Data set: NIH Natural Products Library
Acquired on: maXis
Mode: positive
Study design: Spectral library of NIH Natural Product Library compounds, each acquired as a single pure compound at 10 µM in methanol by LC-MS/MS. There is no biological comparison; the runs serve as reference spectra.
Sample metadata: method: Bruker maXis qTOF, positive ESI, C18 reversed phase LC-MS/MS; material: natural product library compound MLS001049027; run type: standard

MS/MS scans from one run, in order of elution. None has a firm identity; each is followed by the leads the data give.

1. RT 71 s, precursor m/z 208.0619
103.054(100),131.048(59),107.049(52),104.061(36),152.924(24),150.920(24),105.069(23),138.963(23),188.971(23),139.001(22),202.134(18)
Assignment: Formula candidates: C10H10NO4+ 0.56; C10H11ClN3+ 0.09.

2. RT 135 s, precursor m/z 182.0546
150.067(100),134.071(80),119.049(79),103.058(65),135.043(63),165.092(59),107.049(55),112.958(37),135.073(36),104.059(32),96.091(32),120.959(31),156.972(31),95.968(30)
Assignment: Formula candidates: C7H8N3O3+ 0.47.

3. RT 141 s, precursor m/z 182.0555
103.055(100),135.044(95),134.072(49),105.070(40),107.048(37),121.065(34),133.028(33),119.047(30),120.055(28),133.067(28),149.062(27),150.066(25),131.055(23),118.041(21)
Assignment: Mass differences fit CH2O2 + H2O to 118.041.
